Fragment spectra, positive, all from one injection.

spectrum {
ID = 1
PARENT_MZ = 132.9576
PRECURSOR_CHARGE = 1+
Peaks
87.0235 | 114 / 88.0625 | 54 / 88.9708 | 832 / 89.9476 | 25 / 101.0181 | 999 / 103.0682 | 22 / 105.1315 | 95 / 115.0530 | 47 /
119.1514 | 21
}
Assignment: Reads as inorganic or metal-containing ion. This scan alone may not settle the call. Confidence 0.75. Elutes at 13.8 min.

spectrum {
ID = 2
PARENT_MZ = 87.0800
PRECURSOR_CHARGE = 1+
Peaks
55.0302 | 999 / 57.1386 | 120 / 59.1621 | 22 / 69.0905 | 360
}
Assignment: Composition C5H11O+; not identified further. This scan alone may not settle the call. Some main peaks are unassigned, so the spectrum may be mixed. Elutes at 13.9 min.

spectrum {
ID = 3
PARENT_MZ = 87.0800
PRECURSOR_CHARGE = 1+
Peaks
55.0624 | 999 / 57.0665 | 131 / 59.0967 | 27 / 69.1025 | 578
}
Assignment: Ion formula probably C5H11O+. Some main peaks are unassigned, so the spectrum may be mixed. Elutes at 14.1 min.

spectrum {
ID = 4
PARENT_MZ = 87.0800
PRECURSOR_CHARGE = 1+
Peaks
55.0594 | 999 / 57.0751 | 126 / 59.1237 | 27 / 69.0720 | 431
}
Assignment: Composition C5H11O+; not identified further. This scan alone may not settle the call. Some main peaks are unassigned, so the spectrum may be mixed. Elutes at 13.9 min.

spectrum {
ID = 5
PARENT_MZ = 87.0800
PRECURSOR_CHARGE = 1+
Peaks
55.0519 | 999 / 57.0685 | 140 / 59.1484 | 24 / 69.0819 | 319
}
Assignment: Ion formula probably C5H11O+. Some main peaks are unassigned, so the spectrum may be mixed. Elutes at 13.8 min.

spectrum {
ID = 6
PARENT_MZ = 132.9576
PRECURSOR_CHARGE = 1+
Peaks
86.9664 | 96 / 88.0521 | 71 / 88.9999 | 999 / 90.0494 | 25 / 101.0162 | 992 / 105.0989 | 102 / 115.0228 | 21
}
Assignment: Reads as inorganic or metal-containing ion. This scan alone may not settle the call. Confidence 0.63. Elutes at 14.1 min.

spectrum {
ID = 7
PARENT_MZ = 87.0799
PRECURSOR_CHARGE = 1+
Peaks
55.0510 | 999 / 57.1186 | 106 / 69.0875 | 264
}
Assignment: Ion formula probably C5H11O+. This scan alone may not settle the call. Some main peaks are unassigned, so the spectrum may be mixed. Elutes at 13.6 min.

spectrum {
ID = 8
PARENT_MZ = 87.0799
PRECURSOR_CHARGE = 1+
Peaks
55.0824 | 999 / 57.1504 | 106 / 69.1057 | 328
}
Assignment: Composition C5H11O+; not identified further. This scan alone may not settle the call. Some main peaks are unassigned, so the spectrum may be mixed. Elutes at 13.7 min.

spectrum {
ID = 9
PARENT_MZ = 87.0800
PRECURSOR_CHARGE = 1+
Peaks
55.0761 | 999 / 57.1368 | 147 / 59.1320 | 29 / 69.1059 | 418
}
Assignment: Composition C5H11O+; not identified further. This scan alone may not settle the call. Some main peaks are unassigned, so the spectrum may be mixed. Elutes at 13.9 min.

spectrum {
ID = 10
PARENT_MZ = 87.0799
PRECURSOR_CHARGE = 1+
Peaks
55.0528 | 999 C4H7+ / 57.1299 | 106 / 69.0834 | 274
}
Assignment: Ion formula probably C5H11O+. This scan alone may not settle the call. Confidence 0.87. Elutes at 13.7 min.
Structure candidates for C5H10O [M+H]+, most likely first: 2-methylbutanal, CCC(C)C=O 0.20; 3-Pentanone, CCC(=O)CC 0.05; Methyl isopropyl ketone, CC(=O)C(C)C 0.03; none of these 0.72

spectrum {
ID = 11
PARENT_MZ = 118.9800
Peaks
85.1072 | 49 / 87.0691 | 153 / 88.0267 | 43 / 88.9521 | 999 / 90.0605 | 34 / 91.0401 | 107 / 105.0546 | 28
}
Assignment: Reads as inorganic or metal-containing ion. This scan alone may not settle the call. Confidence 0.78. Elutes at 13.7 min.

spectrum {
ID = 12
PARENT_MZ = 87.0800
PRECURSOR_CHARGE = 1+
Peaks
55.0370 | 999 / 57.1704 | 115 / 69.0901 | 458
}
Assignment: Ion formula probably C5H11O+. Some main peaks are unassigned, so the spectrum may be mixed. Elutes at 14.1 min.

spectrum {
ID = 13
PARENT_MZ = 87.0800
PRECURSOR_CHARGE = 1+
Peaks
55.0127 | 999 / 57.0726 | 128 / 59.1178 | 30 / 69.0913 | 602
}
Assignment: Ion formula probably C5H11O+. This scan alone may not settle the call. Some main peaks are unassigned, so the spectrum may be mixed. Elutes at 14.2 min.

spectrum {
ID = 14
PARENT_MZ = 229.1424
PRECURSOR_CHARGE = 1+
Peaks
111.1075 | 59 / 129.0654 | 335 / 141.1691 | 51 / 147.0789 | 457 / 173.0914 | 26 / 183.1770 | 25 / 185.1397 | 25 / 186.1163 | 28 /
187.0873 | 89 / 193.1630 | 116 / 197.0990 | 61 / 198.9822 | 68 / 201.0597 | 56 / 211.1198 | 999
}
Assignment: Ion formula probably C12H21O4+. This scan alone may not settle the call. Some main peaks are unassigned, so the spectrum may be mixed. Elutes at 13.6 min.

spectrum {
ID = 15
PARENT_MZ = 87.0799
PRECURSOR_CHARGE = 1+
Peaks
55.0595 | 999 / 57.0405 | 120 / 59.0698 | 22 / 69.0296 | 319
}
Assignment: Composition C5H11O+; not identified further. This scan alone may not settle the call. Some main peaks are unassigned, so the spectrum may be mixed. Elutes at 13.8 min.

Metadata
Species: Homo sapiens
Instrument: LTQ Orbitrap Velos (Thermo Scientific)
Preparation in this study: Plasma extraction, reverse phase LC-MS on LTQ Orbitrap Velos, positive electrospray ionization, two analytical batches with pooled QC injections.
Sample metadata: material: maternal plasma
Title: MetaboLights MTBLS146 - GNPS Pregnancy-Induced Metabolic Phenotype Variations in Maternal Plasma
